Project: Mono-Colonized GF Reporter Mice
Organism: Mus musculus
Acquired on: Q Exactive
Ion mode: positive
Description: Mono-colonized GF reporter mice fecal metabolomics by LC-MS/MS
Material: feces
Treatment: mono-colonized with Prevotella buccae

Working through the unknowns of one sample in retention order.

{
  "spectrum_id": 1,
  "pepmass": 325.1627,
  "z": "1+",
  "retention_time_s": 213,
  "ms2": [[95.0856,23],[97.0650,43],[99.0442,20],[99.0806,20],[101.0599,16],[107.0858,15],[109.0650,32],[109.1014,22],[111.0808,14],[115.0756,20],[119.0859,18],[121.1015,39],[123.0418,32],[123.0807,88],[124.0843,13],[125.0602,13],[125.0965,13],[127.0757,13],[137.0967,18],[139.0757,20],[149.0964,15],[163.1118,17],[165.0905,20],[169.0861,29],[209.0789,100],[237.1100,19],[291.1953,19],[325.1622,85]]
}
Formula candidates: C15H26NaO6+ 0.17. Fragments with one fitting formula: 149.0964 C10H13O+, 137.0967 C9H13O+, 127.0757 C7H11O2+, 125.0965 C8H13O+, 125.0602 C7H9O2+, 121.1015 C9H13+, 119.0859 C9H11+, 115.0756 C6H11O2+, 111.0808 C7H11O+, 109.1014 C8H13+, 109.0650 C7H9O+, 107.0858 C8H11+, 101.0599 C5H9O2+, 99.0806 C6H11O+, 99.0442 C5H7O2+, 97.0650 C6H9O+, 95.0856 C7H11+.

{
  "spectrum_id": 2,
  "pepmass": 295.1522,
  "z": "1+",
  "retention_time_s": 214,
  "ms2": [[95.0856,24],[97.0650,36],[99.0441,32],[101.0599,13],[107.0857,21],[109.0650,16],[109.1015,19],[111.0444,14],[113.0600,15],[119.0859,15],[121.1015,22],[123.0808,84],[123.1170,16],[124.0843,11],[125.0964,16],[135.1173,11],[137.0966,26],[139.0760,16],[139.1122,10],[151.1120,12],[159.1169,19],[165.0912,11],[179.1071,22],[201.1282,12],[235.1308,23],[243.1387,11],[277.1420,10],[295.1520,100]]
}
Tentative composition C14H24NaO5+. This ion alone may not settle the call.
Fragment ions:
- 95.0856 C7H11+
- 97.0650 C6H9O+
- 99.0441 C5H7O2+
- 101.0599 C5H9O2+
- 107.0857 C8H11+
- 109.0650 C7H9O+
- 109.1015 C8H13+
- 111.0444 C6H7O2+
- 113.0600 C6H9O2+
- 119.0859 C9H11+
- 121.1015 C9H13+
- 123.1170 C9H15+
- 125.0964 C8H13O+
- 135.1173 C10H15+
- 137.0966 C9H13O+
- 139.0760 C8H11O2+
- 139.1122 C9H15O+
- 151.1120 C10H15O+
- 159.1169 C12H15+
- 165.0912 C10H13O2+
- 179.1071 C11H15O2+
- 201.1282 C14H17O+
- 235.1308 C12H20NaO3+
- 277.1420 C14H22NaO4+
- 295.1520 precursor

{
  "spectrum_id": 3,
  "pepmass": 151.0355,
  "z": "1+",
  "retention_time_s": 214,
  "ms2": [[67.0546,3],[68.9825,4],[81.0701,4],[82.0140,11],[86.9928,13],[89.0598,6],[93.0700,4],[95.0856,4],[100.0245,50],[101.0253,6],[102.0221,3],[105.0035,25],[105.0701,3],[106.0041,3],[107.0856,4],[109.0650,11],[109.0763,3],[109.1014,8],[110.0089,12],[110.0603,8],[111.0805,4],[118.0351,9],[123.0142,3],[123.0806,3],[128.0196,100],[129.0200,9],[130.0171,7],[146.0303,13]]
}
Probably not a sample metabolite as such: magnesium adduct ion, MgC5H7N2O2+.

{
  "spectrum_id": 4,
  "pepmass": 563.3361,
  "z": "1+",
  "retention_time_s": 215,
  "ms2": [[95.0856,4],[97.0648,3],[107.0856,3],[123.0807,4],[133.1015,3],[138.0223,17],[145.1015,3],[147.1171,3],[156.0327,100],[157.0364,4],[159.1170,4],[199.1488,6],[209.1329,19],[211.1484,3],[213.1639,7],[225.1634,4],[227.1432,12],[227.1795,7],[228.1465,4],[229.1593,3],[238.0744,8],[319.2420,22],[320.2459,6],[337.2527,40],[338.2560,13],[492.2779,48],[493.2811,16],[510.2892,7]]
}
Likely CC(CCC(=O)NC(CO)CS(=O)(=O)O)C1CCC2C3C(O)CC4CC(O)CCC4(C)C3CC(O)C12C (C27H47NO8S, [M+NH4]+).
Candidates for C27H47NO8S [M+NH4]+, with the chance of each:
- CC(CCC(=O)NC(CO)CS(=O)(=O)O)C1CCC2C3C(O)CC4CC(O)CCC4(C)C3CC(O)C12C (0.70)
- not listed (0.30)
Fragment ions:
- 95.0856 C7H11+
- 138.0223 C3H8NO3S+
- 156.0327 C3H10NO4S+
- 159.1170 C12H15+
- 199.1488 C15H19+
- 213.1639 C16H21+
- 225.1634 C17H21+
- 227.1432 C16H19O+
- 227.1795 C17H23+
- 238.0744 C8H16NO5S+
- 492.2779 C27H42NO5S+
- 510.2892 C27H44NO6S+

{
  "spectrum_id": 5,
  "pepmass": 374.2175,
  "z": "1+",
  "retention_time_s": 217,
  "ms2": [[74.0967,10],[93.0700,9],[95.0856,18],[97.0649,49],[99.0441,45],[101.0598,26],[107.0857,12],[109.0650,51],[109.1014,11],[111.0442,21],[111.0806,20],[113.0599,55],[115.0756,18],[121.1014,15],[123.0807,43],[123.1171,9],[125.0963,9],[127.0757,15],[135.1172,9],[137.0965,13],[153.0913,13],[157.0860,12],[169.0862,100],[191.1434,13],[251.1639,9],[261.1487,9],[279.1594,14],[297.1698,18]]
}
C18H32NO7+; most likely C18H28O7 as [M+NH4]+. No structure assigned.
Fragment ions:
- 93.0700 C7H9+
- 95.0856 C7H11+
- 97.0649 C6H9O+
- 99.0441 C5H7O2+
- 101.0598 C5H9O2+
- 107.0857 C8H11+
- 109.0650 C7H9O+
- 109.1014 C8H13+
- 111.0442 C6H7O2+
- 111.0806 C7H11O+
- 113.0599 C6H9O2+
- 115.0756 C6H11O2+
- 121.1014 C9H13+
- 123.1171 C9H15+
- 125.0963 C8H13O+
- 127.0757 C7H11O2+
- 135.1172 C10H15+
- 137.0965 C9H13O+
- 153.0913 C9H13O2+
- 157.0860 C8H13O3+
- 169.0862 C9H13O3+
- 191.1434 C13H19O+
- 251.1639 C15H23O3+
- 261.1487 C16H21O3+
- 279.1594 C16H23O4+
- 297.1698 C16H25O5+

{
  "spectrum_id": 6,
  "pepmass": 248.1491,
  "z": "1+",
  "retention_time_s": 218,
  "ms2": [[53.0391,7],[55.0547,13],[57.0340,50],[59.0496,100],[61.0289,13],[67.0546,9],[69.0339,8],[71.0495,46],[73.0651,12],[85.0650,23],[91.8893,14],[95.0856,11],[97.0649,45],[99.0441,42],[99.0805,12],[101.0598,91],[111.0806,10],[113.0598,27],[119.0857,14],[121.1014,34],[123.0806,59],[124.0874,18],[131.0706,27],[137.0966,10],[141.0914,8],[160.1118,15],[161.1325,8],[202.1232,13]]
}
C11H22NO5+; most likely C11H18O5 as [M+NH4]+. No structure assigned.
Fragment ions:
- 53.0391 C4H5+
- 55.0547 C4H7+
- 57.0340 C3H5O+
- 59.0496 C3H7O+
- 61.0289 C2H5O2+
- 67.0546 C5H7+
- 69.0339 C4H5O+
- 71.0495 C4H7O+
- 73.0651 C4H9O+
- 85.0650 C5H9O+
- 95.0856 C7H11+
- 97.0649 C6H9O+
- 99.0441 C5H7O2+
- 99.0805 C6H11O+
- 101.0598 C5H9O2+
- 111.0806 C7H11O+
- 113.0598 C6H9O2+
- 119.0857 C9H11+
- 121.1014 C9H13+
- 131.0706 C6H11O3+
- 137.0966 C9H13O+
- 141.0914 C8H13O2+

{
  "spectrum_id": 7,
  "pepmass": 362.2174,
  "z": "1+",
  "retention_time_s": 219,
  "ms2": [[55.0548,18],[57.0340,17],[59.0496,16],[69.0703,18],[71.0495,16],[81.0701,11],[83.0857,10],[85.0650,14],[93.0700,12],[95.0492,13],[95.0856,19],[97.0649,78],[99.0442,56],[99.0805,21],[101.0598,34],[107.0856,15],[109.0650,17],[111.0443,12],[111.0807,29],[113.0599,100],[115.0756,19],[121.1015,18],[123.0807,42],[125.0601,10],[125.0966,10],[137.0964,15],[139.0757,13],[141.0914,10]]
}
C17H32NO7+; most likely C17H28O7 as [M+NH4]+. No structure assigned.
Fragment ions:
- 55.0548 C4H7+
- 57.0340 C3H5O+
- 59.0496 C3H7O+
- 69.0703 C5H9+
- 71.0495 C4H7O+
- 81.0701 C6H9+
- 83.0857 C6H11+
- 85.0650 C5H9O+
- 93.0700 C7H9+
- 95.0492 C6H7O+
- 95.0856 C7H11+
- 97.0649 C6H9O+
- 99.0442 C5H7O2+
- 99.0805 C6H11O+
- 101.0598 C5H9O2+
- 107.0856 C8H11+
- 109.0650 C7H9O+
- 111.0443 C6H7O2+
- 111.0807 C7H11O+
- 113.0599 C6H9O2+
- 115.0756 C6H11O2+
- 121.1015 C9H13+
- 125.0601 C7H9O2+
- 125.0966 C8H13O+
- 137.0964 C9H13O+
- 139.0757 C8H11O2+
- 141.0914 C8H13O2+

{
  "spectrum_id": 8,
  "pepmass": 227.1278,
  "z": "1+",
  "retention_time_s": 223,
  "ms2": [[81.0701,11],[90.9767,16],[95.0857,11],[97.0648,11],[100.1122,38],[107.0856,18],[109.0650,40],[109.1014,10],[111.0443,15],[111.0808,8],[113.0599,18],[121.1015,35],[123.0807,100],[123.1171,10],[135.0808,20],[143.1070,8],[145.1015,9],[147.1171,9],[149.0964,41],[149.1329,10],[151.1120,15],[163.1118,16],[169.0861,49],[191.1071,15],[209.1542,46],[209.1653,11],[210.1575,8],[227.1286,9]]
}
C12H19O4+; most likely C12H18O4 as [M+H]+. No structure assigned.
Fragment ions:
- 81.0701 C6H9+
- 95.0857 C7H11+
- 97.0648 C6H9O+
- 107.0856 C8H11+
- 109.0650 C7H9O+
- 109.1014 C8H13+
- 111.0443 C6H7O2+
- 111.0808 C7H11O+
- 113.0599 C6H9O2+
- 121.1015 C9H13+
- 123.1171 C9H15+
- 135.0808 C9H11O+
- 143.1070 C8H15O2+
- 145.1015 C11H13+
- 147.1171 C11H15+
- 149.0964 C10H13O+
- 149.1329 C11H17+
- 151.1120 C10H15O+
- 163.1118 C11H15O+
- 169.0861 C9H13O3+
- 191.1071 C12H15O2+
- 227.1286 precursor

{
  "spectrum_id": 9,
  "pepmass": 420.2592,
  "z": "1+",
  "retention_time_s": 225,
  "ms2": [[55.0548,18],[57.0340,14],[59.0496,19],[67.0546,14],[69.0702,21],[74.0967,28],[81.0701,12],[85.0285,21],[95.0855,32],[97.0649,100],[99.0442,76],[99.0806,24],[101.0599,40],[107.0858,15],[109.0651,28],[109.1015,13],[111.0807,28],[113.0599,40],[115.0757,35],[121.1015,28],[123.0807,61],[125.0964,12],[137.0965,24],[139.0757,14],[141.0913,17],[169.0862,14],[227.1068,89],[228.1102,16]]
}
Tentative composition C20H38NO8+.
Fragment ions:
- 55.0548 C4H7+
- 57.0340 C3H5O+
- 59.0496 C3H7O+
- 67.0546 C5H7+
- 69.0702 C5H9+
- 81.0701 C6H9+
- 85.0285 C4H5O2+
- 95.0855 C7H11+
- 97.0649 C6H9O+
- 99.0442 C5H7O2+
- 99.0806 C6H11O+
- 101.0599 C5H9O2+
- 107.0858 C8H11+
- 109.0651 C7H9O+
- 109.1015 C8H13+
- 111.0807 C7H11O+
- 113.0599 C6H9O2+
- 115.0757 C6H11O2+
- 121.1015 C9H13+
- 125.0964 C8H13O+
- 137.0965 C9H13O+
- 139.0757 C8H11O2+
- 141.0913 C8H13O2+
- 169.0862 C9H13O3+
- 227.1068 C15H15O2+

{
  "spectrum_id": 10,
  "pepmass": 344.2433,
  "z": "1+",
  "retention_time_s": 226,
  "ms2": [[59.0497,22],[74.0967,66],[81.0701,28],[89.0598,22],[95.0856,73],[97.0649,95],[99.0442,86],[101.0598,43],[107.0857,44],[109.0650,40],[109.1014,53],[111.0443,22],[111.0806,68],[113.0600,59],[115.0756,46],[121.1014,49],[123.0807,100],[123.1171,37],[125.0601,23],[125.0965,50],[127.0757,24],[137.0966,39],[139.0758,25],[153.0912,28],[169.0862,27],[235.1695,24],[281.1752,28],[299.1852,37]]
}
Formula candidates: C18H34NO5+ 0.89. If C18H34NO5+: assigned ions: 299.1852 C16H27O5+, 281.1752 C16H25O4+, 235.1695 C15H23O2+, 169.0862 C9H13O3+, 153.0912 C9H13O2+, 139.0758 C8H11O2+, 137.0966 C9H13O+, 127.0757 C7H11O2+, 125.0965 C8H13O+, 125.0601 C7H9O2+, 123.1171 C9H15+, 121.1014 C9H13+, 115.0756 C6H11O2+, 113.0600 C6H9O2+, 111.0806 C7H11O+, 111.0443 C6H7O2+, 109.1014 C8H13+, 109.0650 C7H9O+, 107.0857 C8H11+, 101.0598 C5H9O2+, 99.0442 C5H7O2+, 97.0649 C6H9O+, 95.0856 C7H11+, 81.0701 C6H9+, 74.0967 C4H12N+, 59.0497 C3H7O+. Mass differences fit C2H7N to 299.1852.

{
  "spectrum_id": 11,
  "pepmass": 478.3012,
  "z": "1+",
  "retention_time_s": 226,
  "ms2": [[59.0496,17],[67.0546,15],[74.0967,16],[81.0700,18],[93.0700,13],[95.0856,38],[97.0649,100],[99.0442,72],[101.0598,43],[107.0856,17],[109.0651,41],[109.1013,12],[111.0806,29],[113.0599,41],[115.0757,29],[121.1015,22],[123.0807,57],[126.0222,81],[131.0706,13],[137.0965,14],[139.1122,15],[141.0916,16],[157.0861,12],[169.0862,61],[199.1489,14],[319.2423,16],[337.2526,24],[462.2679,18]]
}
Tentative composition C23H44NO9+.
Fragment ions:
- 59.0496 C3H7O+
- 67.0546 C5H7+
- 81.0700 C6H9+
- 93.0700 C7H9+
- 95.0856 C7H11+
- 97.0649 C6H9O+
- 99.0442 C5H7O2+
- 101.0598 C5H9O2+
- 107.0856 C8H11+
- 109.0651 C7H9O+
- 109.1013 C8H13+
- 111.0806 C7H11O+
- 113.0599 C6H9O2+
- 115.0757 C6H11O2+
- 121.1015 C9H13+
- 131.0706 C6H11O3+
- 137.0965 C9H13O+
- 139.1122 C9H15O+
- 141.0916 C8H13O2+
- 157.0861 C8H13O3+
- 169.0862 C9H13O3+
- 199.1489 C15H19+

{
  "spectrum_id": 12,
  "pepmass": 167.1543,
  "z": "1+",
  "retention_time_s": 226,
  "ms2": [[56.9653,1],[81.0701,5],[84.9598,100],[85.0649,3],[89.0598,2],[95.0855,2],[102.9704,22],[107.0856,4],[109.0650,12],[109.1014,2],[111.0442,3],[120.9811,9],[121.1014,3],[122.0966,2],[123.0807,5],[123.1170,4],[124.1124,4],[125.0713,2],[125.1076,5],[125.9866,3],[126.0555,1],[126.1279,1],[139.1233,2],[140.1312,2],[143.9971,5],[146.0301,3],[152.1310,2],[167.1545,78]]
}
Tentative composition C10H19N2+. This spectrum alone may not be enough to confirm it. Some main peaks are unassigned, so the spectrum may be mixed.

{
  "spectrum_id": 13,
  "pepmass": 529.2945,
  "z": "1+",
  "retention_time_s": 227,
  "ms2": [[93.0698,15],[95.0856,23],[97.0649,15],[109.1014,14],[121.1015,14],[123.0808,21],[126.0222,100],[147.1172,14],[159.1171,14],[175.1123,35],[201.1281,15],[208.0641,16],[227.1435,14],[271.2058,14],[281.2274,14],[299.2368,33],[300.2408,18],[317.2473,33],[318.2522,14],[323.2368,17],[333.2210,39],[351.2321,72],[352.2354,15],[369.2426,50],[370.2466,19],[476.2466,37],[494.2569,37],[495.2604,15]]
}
Tentative composition C26H45N2O7S+.
Fragment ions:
- 93.0698 C7H9+
- 95.0856 C7H11+
- 97.0649 C6H9O+
- 109.1014 C8H13+
- 121.1015 C9H13+
- 126.0222 C2H8NO3S+
- 147.1172 C11H15+
- 159.1171 C12H15+
- 175.1123 C12H15O+
- 201.1281 C14H17O+
- 208.0641 C7H14NO4S+
- 227.1435 C16H19O+
- 271.2058 C19H27O+
- 281.2274 C21H29+
- 299.2368 C21H31O+
- 317.2473 C21H33O2+
- 476.2466 C26H38NO5S+
- 494.2569 C26H40NO6S+

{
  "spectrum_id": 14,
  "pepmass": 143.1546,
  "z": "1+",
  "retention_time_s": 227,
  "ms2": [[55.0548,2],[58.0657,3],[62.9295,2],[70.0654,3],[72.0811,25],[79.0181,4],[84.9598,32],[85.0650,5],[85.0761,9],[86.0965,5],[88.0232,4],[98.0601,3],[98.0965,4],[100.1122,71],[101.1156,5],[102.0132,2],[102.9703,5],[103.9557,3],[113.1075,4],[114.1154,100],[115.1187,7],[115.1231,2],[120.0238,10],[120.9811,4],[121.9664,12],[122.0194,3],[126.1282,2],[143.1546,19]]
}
C8H19N2+; most likely C8H18N2 as [M+H]+. No structure assigned.
Fragment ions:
- 72.0811 C4H10N+
- 85.0761 C4H9N2+
- 86.0965 C5H12N+
- 98.0965 C6H12N+
- 100.1122 C6H14N+
- 113.1075 C6H13N2+
- 143.1546 precursor

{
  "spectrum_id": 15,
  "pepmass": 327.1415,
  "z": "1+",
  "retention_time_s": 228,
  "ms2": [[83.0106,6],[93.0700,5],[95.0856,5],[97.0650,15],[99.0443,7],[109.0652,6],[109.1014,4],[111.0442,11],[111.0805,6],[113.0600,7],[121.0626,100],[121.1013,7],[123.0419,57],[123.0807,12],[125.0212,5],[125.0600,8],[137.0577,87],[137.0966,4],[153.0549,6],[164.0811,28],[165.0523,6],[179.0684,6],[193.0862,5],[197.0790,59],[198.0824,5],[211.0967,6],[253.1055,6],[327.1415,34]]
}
C14H24NaO7+; most likely C14H24O7 as [M+Na]+. No structure assigned.
Fragment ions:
- 83.0106 C2H4NaO2+
- 93.0700 C7H9+
- 95.0856 C7H11+
- 97.0650 C6H9O+
- 99.0443 C5H7O2+
- 109.0652 C7H9O+
- 109.1014 C8H13+
- 111.0442 C6H7O2+
- 111.0805 C7H11O+
- 113.0600 C6H9O2+
- 121.0626 C6H10NaO+
- 121.1013 C9H13+
- 123.0419 C5H8NaO2+
- 125.0212 C4H6NaO3+
- 125.0600 C7H9O2+
- 137.0577 C6H10NaO2+
- 137.0966 C9H13O+
- 153.0549 C8H9O3+
- 165.0523 C7H10NaO3+
- 179.0684 C8H12NaO3+
- 193.0862 C11H13O3+
- 197.0790 C8H14NaO4+
- 211.0967 C11H15O4+
- 253.1055 C11H18NaO5+
- 327.1415 precursor

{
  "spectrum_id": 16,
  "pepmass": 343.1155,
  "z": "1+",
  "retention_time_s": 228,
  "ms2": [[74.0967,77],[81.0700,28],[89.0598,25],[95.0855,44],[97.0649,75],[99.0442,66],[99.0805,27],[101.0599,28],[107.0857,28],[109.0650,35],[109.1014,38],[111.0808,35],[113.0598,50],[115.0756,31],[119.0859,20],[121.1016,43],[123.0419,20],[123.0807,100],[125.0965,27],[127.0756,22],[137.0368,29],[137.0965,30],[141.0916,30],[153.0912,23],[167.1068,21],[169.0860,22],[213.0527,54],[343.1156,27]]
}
C14H24KO7+; most likely C14H24O7 as [M+K]+. No structure assigned. This ion alone may not settle the call.
Fragment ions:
- 81.0700 C6H9+
- 89.0598 C4H9O2+
- 95.0855 C7H11+
- 97.0649 C6H9O+
- 99.0442 C5H7O2+
- 99.0805 C6H11O+
- 101.0599 C5H9O2+
- 107.0857 C8H11+
- 109.0650 C7H9O+
- 109.1014 C8H13+
- 111.0808 C7H11O+
- 113.0598 C6H9O2+
- 115.0756 C6H11O2+
- 119.0859 C9H11+
- 121.1016 C9H13+
- 125.0965 C8H13O+
- 127.0756 C7H11O2+
- 137.0368 C6H10KO+
- 137.0965 C9H13O+
- 141.0916 C8H13O2+
- 153.0912 C9H13O2+
- 167.1068 C10H15O2+
- 169.0860 C9H13O3+
- 213.0527 C8H14KO4+
- 343.1156 precursor

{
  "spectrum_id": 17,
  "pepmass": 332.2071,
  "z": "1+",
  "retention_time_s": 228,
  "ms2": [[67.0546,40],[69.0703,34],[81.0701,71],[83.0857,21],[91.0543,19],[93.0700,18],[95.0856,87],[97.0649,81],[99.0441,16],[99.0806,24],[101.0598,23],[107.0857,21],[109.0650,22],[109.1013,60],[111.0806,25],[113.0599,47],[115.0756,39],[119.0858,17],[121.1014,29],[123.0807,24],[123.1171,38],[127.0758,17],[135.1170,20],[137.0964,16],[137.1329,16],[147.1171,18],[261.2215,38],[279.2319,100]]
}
C16H30NO6+; most likely C16H26O6 as [M+NH4]+. No structure assigned.
Fragment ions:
- 67.0546 C5H7+
- 69.0703 C5H9+
- 81.0701 C6H9+
- 83.0857 C6H11+
- 91.0543 C7H7+
- 93.0700 C7H9+
- 95.0856 C7H11+
- 97.0649 C6H9O+
- 99.0441 C5H7O2+
- 99.0806 C6H11O+
- 101.0598 C5H9O2+
- 107.0857 C8H11+
- 109.0650 C7H9O+
- 109.1013 C8H13+
- 111.0806 C7H11O+
- 113.0599 C6H9O2+
- 115.0756 C6H11O2+
- 119.0858 C9H11+
- 121.1014 C9H13+
- 123.1171 C9H15+
- 127.0758 C7H11O2+
- 135.1170 C10H15+
- 137.0964 C9H13O+
- 137.1329 C10H17+
- 147.1171 C11H15+

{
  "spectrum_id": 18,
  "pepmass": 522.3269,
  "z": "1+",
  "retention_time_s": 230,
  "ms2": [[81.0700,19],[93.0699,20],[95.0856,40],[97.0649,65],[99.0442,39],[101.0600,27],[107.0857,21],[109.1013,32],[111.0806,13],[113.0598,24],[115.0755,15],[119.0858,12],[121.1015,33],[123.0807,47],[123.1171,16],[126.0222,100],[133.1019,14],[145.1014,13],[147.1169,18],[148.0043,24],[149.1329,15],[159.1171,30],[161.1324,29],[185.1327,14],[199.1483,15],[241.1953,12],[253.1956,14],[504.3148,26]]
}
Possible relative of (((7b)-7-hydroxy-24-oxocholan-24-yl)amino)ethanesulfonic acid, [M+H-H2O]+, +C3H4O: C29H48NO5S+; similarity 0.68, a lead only. Formula candidates: C29H48NO5S+ 0.36. Fragments with one fitting formula: 161.1324 C12H17+, 159.1171 C12H15+, 149.1329 C11H17+, 147.1169 C11H15+, 145.1014 C11H13+, 133.1019 C10H13+, 123.1171 C9H15+, 121.1015 C9H13+, 119.0858 C9H11+, 115.0755 C6H11O2+, 113.0598 C6H9O2+, 111.0806 C7H11O+, 109.1013 C8H13+, 107.0857 C8H11+, 101.0600 C5H9O2+, 99.0442 C5H7O2+, 97.0649 C6H9O+, 95.0856 C7H11+, 93.0699 C7H9+, 81.0700 C6H9+.

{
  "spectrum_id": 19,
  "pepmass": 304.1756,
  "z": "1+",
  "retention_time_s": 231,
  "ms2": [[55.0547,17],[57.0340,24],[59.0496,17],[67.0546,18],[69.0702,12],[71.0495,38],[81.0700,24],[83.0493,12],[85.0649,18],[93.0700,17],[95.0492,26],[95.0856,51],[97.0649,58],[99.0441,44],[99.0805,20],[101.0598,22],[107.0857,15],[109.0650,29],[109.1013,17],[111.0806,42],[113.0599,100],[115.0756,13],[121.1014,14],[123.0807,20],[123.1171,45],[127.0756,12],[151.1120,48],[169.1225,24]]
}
Tentative composition C14H26NO6+.
Fragment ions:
- 55.0547 C4H7+
- 57.0340 C3H5O+
- 59.0496 C3H7O+
- 67.0546 C5H7+
- 69.0702 C5H9+
- 71.0495 C4H7O+
- 81.0700 C6H9+
- 83.0493 C5H7O+
- 85.0649 C5H9O+
- 93.0700 C7H9+
- 95.0492 C6H7O+
- 95.0856 C7H11+
- 97.0649 C6H9O+
- 99.0441 C5H7O2+
- 99.0805 C6H11O+
- 101.0598 C5H9O2+
- 107.0857 C8H11+
- 109.0650 C7H9O+
- 109.1013 C8H13+
- 111.0806 C7H11O+
- 113.0599 C6H9O2+
- 115.0756 C6H11O2+
- 121.1014 C9H13+
- 123.1171 C9H15+
- 127.0756 C7H11O2+
- 151.1120 C10H15O+
- 169.1225 C10H17O2+
